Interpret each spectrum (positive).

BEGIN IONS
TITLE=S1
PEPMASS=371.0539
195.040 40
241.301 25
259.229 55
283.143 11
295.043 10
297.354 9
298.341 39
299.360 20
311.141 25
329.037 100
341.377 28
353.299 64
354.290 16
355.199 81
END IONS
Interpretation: Reads as metal adduct ion. This scan alone may not settle the call. Estimated probability 0.76. Elutes at 1889 s.

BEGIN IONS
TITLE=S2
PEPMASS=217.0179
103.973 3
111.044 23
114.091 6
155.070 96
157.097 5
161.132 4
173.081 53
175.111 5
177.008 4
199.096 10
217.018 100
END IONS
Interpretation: Fragments with one fitting formula: 111.044 C6H7O2+. Formula: undetermined. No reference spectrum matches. Elutes at 1914 s.

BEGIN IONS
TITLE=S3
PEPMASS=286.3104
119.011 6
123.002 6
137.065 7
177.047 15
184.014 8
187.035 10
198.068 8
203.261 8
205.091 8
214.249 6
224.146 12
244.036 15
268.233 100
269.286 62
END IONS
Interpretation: Ion formula probably C18H40NO+. Elutes at 1887 s.

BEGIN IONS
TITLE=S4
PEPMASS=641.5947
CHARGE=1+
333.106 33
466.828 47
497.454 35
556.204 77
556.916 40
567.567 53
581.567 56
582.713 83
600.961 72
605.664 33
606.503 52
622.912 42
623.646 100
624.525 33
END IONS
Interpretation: Ion formula probably C40H78N2NaO2+. Another ion of the same compound would help confirm this. Some main peaks are unassigned, so the spectrum may be mixed. Elutes at 1817 s.

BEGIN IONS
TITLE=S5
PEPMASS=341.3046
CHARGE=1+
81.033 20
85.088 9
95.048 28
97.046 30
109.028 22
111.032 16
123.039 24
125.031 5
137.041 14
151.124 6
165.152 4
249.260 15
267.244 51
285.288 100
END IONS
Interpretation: Ion formula C21H41O3+; adduct and structure open. This scan alone may not settle the call. Elutes at 1853 s.

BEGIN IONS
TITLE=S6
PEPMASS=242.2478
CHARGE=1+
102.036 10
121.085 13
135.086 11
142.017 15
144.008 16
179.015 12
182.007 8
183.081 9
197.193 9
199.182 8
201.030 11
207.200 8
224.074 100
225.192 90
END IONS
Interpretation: Ion formula probably C15H32NO+. This scan alone may not settle the call. Elutes at 1886 s.

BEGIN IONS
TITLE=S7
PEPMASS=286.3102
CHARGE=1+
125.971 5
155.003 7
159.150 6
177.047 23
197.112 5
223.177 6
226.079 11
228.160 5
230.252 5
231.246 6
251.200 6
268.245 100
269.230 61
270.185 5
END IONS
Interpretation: Ion formula probably C18H40NO+. This scan alone may not settle the call. Elutes at 1822 s.

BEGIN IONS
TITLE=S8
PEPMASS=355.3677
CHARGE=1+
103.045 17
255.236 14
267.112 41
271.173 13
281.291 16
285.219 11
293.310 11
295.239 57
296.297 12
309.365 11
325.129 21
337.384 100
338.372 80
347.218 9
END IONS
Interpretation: Reads as siloxane background ion. This scan alone may not settle the call. Estimated probability 0.93. Elutes at 1804 s.

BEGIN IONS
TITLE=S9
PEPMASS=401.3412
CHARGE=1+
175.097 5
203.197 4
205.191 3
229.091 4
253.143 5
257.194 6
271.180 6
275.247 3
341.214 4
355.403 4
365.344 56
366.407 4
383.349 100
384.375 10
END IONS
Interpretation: Ion formula probably C27H45O2+. This scan alone may not settle the call. Some main peaks are unassigned, so the spectrum may be mixed. Elutes at 1869 s.

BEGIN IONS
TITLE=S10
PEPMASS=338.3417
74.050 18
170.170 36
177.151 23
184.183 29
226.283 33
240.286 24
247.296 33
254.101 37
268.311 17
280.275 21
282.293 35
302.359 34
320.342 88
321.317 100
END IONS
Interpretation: Ion formula probably C22H44NO+. This scan alone may not settle the call. Elutes at 1914 s.

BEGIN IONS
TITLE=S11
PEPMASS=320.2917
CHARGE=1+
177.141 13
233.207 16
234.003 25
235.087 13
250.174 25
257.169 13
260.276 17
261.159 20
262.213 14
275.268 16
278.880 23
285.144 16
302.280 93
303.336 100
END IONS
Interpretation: Ion formula probably C19H39NNaO+. Another ion of the same compound would help confirm this. Elutes at 1839 s.

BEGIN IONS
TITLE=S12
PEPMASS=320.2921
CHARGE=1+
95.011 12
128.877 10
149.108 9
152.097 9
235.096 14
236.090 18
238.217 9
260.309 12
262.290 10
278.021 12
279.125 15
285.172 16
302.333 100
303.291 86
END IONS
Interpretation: Ion formula probably C19H39NNaO+. Another ion of the same compound would help confirm this. Elutes at 1901 s.

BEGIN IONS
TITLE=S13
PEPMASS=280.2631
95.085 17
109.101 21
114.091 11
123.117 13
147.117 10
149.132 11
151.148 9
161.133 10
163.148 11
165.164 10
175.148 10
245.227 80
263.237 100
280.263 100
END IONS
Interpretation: Likely the lipid FA 18:2 amide (C18H33NO, [M+H]+). Estimated probability 0.79. Elutes at 1831 s.
Peak formulas, by exact mass: 280.263 precursor; 263.237 C18H31O+ (loss of NH3); 245.227 C18H29+ (loss of H2O + NH3); 165.164 C12H21+; 163.148 C12H19+; 151.148 C11H19+; 149.132 C11H17+; 147.117 C11H15+; 123.117 C9H15+; 114.091 C6H12NO+; 109.101 C8H13+; 95.085 C7H11+

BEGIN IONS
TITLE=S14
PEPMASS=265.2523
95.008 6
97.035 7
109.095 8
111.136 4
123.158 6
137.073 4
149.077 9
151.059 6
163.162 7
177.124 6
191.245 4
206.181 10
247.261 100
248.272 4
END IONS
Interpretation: Ion formula C18H33O+; adduct and structure open. Another ion of the same compound would help confirm this. Some main peaks are unassigned, so the spectrum may be mixed. Elutes at 1874 s.

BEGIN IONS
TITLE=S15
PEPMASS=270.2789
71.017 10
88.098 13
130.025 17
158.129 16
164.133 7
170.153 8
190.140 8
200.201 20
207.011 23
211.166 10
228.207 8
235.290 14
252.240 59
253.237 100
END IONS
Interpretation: Ion formula probably C17H36NO+. Elutes at 1859 s.

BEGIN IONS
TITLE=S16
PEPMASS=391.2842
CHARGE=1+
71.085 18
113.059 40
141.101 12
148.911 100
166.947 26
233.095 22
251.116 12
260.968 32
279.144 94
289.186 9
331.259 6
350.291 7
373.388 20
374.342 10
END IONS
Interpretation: Ion formula probably C24H39O4+. Some main peaks are unassigned, so the spectrum may be mixed. Elutes at 1877 s.

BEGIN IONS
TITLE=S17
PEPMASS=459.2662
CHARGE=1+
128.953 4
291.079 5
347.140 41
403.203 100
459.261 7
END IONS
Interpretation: Ion formula probably C27H40O4P+. Estimated probability 0.54. Elutes at 1903 s.
Peak formulas, by exact mass: 459.261 precursor; 403.203 C23H32O4P+ (loss of C4H8); 347.140 C19H24O4P+

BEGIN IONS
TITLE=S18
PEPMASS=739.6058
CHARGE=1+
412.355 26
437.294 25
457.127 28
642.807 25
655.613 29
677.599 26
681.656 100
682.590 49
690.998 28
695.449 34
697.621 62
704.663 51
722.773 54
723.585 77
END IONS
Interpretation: Ion formula probably C42H84NaO8+. Another ion of the same compound would help confirm this. Some main peaks are unassigned, so the spectrum may be mixed. Elutes at 1836 s.

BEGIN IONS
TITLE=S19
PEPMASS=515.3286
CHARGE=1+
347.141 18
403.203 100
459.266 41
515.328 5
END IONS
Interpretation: Likely formula C31H47O4P ([M+H]+, ion C31H48O4P+). Estimated probability 0.85. Elutes at 1883 s.
Peak formulas, by exact mass: 515.328 precursor; 459.266 C27H40O4P+ (loss of C4H8); 403.203 C23H32O4P+; 347.141 C19H24O4P+

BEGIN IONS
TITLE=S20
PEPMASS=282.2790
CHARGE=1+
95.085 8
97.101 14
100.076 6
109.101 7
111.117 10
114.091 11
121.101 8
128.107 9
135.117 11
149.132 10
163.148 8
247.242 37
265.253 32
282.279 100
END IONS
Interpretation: Tentatively the lipid FA 18:1 amide (C18H35NO, [M+H]+). Estimated probability 0.61. Elutes at 1810 s.
Peak formulas, by exact mass: 282.279 precursor; 265.253 C18H33O+ (loss of NH3); 247.242 C18H31+ (loss of H2O + NH3); 149.132 C11H17+; 135.117 C10H15+; 128.107 C7H14NO+; 121.101 C9H13+; 114.091 C6H12NO+; 111.117 C8H15+; 109.101 C8H13+; 100.076 C5H10NO+; 97.101 C7H13+; 95.085 C7H11+

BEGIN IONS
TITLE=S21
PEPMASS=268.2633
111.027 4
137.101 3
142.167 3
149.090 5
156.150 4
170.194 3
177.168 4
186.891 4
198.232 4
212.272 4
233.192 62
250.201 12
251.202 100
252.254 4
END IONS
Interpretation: Ion formula C17H34NO+; adduct and structure open. This scan alone may not settle the call. Some main peaks are unassigned, so the spectrum may be mixed. Elutes at 1825 s.

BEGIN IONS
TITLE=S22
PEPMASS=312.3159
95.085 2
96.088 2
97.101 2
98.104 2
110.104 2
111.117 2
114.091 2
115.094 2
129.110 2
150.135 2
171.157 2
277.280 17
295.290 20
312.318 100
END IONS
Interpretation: Mass differences fit NH3 to 295.290, H2O + NH3 to 277.280. Fragments with one fitting formula: 111.117 C8H15+, 97.101 C7H13+, 95.085 C7H11+. Formula: undetermined. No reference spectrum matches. Elutes at 1804 s.

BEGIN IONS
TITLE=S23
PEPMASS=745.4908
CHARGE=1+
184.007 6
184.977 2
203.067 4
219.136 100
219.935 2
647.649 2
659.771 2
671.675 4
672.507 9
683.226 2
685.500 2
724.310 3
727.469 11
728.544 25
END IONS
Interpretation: Ion formula probably C44H65N4O6+. Another ion of the same compound would help confirm this. Estimated probability 0.71. Elutes at 1922 s.
Peak formulas, by exact mass: 219.136 C12H17N3O+•; 203.067 C7H11N2O5+

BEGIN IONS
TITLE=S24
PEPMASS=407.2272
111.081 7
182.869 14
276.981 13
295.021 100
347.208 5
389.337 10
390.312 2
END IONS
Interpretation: Ion formula C20H39O4S2+; adduct and structure open. This scan alone may not settle the call. Some main peaks are unassigned, so the spectrum may be mixed. Elutes at 1862 s.

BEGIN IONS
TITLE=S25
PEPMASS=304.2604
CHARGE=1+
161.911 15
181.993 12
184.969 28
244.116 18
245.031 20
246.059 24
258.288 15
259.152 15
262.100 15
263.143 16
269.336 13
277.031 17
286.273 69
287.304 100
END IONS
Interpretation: Ion formula C18H35NNaO+; adduct and structure open. Another ion of the same compound would help confirm this. Elutes at 1865 s.

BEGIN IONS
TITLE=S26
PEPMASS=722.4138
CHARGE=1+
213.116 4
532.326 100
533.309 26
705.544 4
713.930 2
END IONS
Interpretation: [M+Na]+ of C42H57N3O6; best candidate, uncertain: Antioxidant TH-1790, Cc1cc(C(C)(C)C)c(O)c(C)c1Cn1c(=O)n(Cc2c(C)cc(C(C)(C)C)c(O)c2C)c(=O)n(Cc2c(C)cc(C(C)(C)C)c(O)c2C)c1=O. Likely class: Benzene and substituted derivatives. This scan alone may not settle the call. Estimated probability 0.53. Elutes at 1813 s.
Structure candidates for C42H57N3O6 [M+Na]+, most likely first: Antioxidant TH-1790, Cc1cc(C(C)(C)C)c(O)c(C)c1Cn1c(=O)n(Cc2c(C)cc(C(C)(C)C)c(O)c2C)c(=O)n(Cc2c(C)cc(C(C)(C)C)c(O)c2C)c1=O: 0.53; CCc1cc(Cn2c(=O)n(Cc3cc(CC)c(O)c(C(C)(C)C)c3)c(=O)n(Cc3cc(CC)c(O)c(C(C)(C)C)c3)c2=O)cc(C(C)(C)C)c1O: 0.03; CC(C)c1cc(Cn2c(=O)n(Cc3cc(C(C)C)c(O)c(C(C)C)c3)c(=O)n(Cc3cc(C(C)C)c(O)c(C(C)C)c3)c2=O)cc(C(C)C)c1O: 0.03; none of these: 0.41
Peak formulas, by exact mass: 533.309 C31H44NNaO5+•; 532.326 C31H45N2NaO4+•

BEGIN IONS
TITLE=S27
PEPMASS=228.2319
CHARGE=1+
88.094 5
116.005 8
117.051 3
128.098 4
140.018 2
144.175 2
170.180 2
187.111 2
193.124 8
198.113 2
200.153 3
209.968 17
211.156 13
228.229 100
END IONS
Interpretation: Fragments with one fitting formula: 144.175 C9H22N+. Formula: undetermined. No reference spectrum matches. Elutes at 1846 s.

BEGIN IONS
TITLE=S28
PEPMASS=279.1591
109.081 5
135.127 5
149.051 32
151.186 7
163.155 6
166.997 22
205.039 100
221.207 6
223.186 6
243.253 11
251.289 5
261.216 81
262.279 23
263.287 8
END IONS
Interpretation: Ion formula C16H23O4+; adduct and structure open. This scan alone may not settle the call. Some main peaks are unassigned, so the spectrum may be mixed. Elutes at 1861 s.

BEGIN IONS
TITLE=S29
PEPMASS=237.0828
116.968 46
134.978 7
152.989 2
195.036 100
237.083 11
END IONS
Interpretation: Likely calcium adduct ion: CaC8H21O3S+. Estimated probability 0.93. Elutes at 1856 s.

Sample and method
Sample origin: Homo sapiens
Mass spectrometer: LTQ Orbitrap Velos
Material: Calu-3 2B4 cells
Time: 7 hours
Treatment: MERS-CoV expressing RFP infection
Method: lipidomics, positive mode
Study: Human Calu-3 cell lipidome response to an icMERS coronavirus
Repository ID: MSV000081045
